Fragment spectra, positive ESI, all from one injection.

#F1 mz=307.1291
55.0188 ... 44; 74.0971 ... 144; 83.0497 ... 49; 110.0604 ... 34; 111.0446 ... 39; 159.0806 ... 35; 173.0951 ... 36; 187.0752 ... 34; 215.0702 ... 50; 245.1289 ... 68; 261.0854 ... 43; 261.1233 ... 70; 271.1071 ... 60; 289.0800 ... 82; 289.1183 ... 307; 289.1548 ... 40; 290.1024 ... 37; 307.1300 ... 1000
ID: Composition C15H19N2O5+; not identified further. This scan alone may not settle the call. Confidence 0.93. RT = 74 s.
Fragment ions: 55.0188 C3H3O+; 74.0971 C4H12N+; 83.0497 C5H7O+; 110.0604 C6H8NO+; 111.0446 C6H7O2+; 159.0806 C11H11O+; 187.0752 C12H11O2+; 215.0702 C13H11O3+ loss of C2H8N2O2; 245.1289 C14H17N2O2+ loss of CH2O3; 261.1233 C14H17N2O3+ loss of CH2O2; 289.1183 C15H17N2O4+ loss of H2O; 290.1024 C15H16NO5+ loss of NH3; 307.1300 C15H19N2O5+ (precursor)

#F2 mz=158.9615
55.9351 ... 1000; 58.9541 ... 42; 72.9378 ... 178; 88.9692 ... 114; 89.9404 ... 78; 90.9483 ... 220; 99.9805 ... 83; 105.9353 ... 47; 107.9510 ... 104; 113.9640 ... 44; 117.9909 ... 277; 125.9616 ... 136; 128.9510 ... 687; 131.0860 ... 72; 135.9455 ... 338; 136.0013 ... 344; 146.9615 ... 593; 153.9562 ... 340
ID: Reads as inorganic or metal-containing ion. Confidence 0.80. RT = 74 s

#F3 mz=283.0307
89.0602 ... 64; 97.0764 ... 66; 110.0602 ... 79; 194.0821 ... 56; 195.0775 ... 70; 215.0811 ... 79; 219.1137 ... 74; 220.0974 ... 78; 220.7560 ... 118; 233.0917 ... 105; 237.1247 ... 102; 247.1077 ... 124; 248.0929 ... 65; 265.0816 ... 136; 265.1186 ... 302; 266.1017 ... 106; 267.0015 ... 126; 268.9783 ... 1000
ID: No confident formula. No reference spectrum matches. RT = 75 s

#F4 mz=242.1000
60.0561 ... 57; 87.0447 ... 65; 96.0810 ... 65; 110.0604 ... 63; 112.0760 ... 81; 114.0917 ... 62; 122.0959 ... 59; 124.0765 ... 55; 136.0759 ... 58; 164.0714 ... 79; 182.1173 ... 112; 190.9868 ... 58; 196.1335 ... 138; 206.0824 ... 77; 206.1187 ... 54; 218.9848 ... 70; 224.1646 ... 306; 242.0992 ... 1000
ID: Composition C9H17NNaO5+; not identified further. Another ion of the same compound would help confirm this. RT = 75 s

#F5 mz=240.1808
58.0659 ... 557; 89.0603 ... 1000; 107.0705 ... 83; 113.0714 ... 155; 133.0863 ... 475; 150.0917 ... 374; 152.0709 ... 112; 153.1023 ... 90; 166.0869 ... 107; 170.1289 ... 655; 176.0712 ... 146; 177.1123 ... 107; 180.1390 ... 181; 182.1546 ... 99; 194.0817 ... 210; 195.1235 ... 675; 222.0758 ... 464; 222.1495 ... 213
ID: Best ion formula, uncertain: C10H26NO5+. The call may need more than this one scan. RT = 78 s

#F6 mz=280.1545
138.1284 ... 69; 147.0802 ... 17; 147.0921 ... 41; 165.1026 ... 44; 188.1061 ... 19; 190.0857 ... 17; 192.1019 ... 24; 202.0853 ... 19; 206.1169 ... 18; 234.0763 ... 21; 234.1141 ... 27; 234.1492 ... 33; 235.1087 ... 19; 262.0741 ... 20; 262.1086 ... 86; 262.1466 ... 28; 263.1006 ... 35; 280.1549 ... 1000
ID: Composition C15H22NO4+; not identified further. This scan alone may not settle the call. RT = 79 s

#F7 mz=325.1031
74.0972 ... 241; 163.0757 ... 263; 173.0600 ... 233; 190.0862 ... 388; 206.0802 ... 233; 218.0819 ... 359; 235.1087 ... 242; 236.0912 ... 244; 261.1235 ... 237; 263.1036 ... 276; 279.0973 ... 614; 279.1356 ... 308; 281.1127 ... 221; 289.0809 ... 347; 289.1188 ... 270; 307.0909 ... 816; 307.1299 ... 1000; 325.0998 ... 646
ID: Best ion formula, uncertain: C14H17N2O7+. This scan alone may not settle the call. Confidence 0.80. RT = 80 s.
Fragment ions: 74.0972 C4H12N+; 163.0757 C10H11O2+; 173.0600 C11H9O2+; 190.0862 C11H12NO2+; 218.0819 C12H12NO3+; 235.1087 C12H15N2O3+ loss of C2H2O4; 263.1036 C13H15N2O4+ loss of CH2O3
Candidates for C14H16N2O7 [M+H]+, with the chance of each: Portulacaxanthin I, O=C(O)C1=CC(=CC=[N+]2CC(O)CC2C(=O)[O-])CC(C(=O)O)N1: 7%; COc1cc(N2C(=O)NC(CC(=O)O)C2=O)cc(OC)c1OC: 6%; not listed: 87%

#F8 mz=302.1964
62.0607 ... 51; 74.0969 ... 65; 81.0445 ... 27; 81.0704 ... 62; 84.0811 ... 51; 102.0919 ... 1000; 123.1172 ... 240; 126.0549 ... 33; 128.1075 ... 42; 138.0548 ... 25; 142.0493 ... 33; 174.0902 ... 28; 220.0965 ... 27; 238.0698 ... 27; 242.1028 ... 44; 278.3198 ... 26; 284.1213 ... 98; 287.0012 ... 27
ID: Tentatively CC1(C)CC(OC(=O)CCC(=O)O)CC(C)(C)N1CCO (C15H27NO5, [M+H]+). Confidence 0.61. RT = 81 s.
Fragment ions: 62.0607 C2H8NO+; 74.0969 C4H12N+; 81.0704 C6H9+; 84.0811 C5H10N+; 102.0919 C5H12NO+; 123.1172 C9H15+; 128.1075 C7H14NO+
Candidates for C15H27NO5 [M+H]+, with the chance of each: CC1(C)CC(OC(=O)CCC(=O)O)CC(C)(C)N1CCO: 61%; CC1(C)CC(O)CC(C)(C)N1CCOC(=O)CCC(=O)O: 5%; CCON1C(C)(C)CC(OC(=O)CCC(=O)O)CC1(C)C: 4%; CC(O)N1C(C)(C)CC(OC(=O)CCC(=O)O)CC1(C)C: 3%; not listed: 27%

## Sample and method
Source given for the study: environmental samples
Acquired on: Q Exactive HF
Preparation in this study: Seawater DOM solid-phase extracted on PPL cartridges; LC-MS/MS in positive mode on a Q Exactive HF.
This injection: material: seawater dissolved organic matter; method: LC-MS/MS positive mode, Q Exactive HF; extract: PPL solid-phase extraction; setting: incubation experiment E3
Title: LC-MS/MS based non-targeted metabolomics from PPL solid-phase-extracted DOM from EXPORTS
